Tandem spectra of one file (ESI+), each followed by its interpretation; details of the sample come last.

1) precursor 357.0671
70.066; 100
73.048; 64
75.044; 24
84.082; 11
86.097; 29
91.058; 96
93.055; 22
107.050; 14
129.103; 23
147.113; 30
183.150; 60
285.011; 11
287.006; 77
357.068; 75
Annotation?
Fragments with one fitting formula: 147.113 C6H15N2O2+, 129.103 C6H13N2O+, 107.050 C7H7O+, 93.055 C3H9O3+, 75.044 C3H7O2+. Retention 1.1 min.

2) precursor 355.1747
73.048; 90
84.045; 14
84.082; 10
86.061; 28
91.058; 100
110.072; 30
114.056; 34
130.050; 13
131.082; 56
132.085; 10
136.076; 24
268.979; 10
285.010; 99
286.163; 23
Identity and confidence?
Fragments with one fitting formula: 136.076 C8H10NO+, 131.082 C5H11N2O2+, 130.050 C5H8NO3+, 114.056 C5H8NO2+, 110.072 C5H8N3+, 86.061 C4H8NO+, 84.082 C5H10N+, 84.045 C4H6NO+. Often a marker: 136.076 (tyrosine immonium), 110.072 (histidine immonium); isomers are possible. Retention 1.1 min.

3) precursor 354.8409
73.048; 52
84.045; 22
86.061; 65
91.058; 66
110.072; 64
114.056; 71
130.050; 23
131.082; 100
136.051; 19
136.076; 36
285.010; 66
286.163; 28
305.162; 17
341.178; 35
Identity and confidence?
Fragments with one fitting formula: 136.076 C8H10NO+, 131.082 C5H11N2O2+, 130.050 C5H8NO3+, 114.056 C5H8NO2+, 110.072 C5H8N3+, 86.061 C4H8NO+, 84.045 C4H6NO+. Often a marker: 136.076 (tyrosine immonium), 110.072 (histidine immonium), 84.045 (glutamate or glutamine fragment); isomers are possible. Retention 1.1 min.

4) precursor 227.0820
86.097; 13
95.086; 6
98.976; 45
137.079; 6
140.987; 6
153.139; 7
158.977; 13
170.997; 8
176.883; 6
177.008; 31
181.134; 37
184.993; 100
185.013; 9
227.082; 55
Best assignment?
Tentative composition C13H11N2O2+. The call may need more than this one scan. Much of the strong signal is not assigned to this ion. Retention 0.1 min.

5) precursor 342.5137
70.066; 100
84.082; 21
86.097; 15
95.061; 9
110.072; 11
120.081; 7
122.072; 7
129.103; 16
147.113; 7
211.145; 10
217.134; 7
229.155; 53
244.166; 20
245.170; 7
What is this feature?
Fragments with one fitting formula: 129.103 C6H13N2O+, 122.072 C6H8N3+, 120.081 C8H10N+, 110.072 C5H8N3+, 95.061 C5H7N2+, 86.097 C5H12N+, 84.082 C5H10N+. Often a marker: 84.082 (lysine or pipecolate immonium); isomers are possible. Retention 0.9 min.

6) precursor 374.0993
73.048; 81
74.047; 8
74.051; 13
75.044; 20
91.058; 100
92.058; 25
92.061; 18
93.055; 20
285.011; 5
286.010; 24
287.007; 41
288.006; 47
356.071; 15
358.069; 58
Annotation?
Fragments with one fitting formula: 93.055 C3H9O3+, 75.044 C3H7O2+. Retention 0.1 min.

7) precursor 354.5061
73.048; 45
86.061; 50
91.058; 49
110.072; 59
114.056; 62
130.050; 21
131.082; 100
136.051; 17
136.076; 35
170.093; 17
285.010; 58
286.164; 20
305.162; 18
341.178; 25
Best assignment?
Fragments with one fitting formula: 136.076 C8H10NO+, 131.082 C5H11N2O2+, 130.050 C5H8NO3+, 114.056 C5H8NO2+, 110.072 C5H8N3+, 86.061 C4H8NO+. Often a marker: 136.076 (tyrosine immonium), 110.072 (histidine immonium); isomers are possible. Retention 1.0 min.

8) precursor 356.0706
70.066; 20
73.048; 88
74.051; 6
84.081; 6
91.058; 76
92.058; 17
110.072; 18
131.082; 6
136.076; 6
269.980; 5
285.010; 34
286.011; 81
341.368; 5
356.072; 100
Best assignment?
Fragments with one fitting formula: 136.076 C8H10NO+, 131.082 C5H11N2O2+, 110.072 C5H8N3+, 84.081 C5H10N+. Often a marker: 110.072 (histidine immonium); isomers are possible. Retention 1.1 min.

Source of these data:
Sample origin: Pseudomonas fluorescens
Mass spectrometer: Q Exactive
Preparation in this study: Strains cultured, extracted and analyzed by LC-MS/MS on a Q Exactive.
Run details: strain: XD-MeHg-B2
Data set: Tiny Earth JGI strains Batch 1
Keywords: Tiny Earth, JGI, Antibiotic Discovery
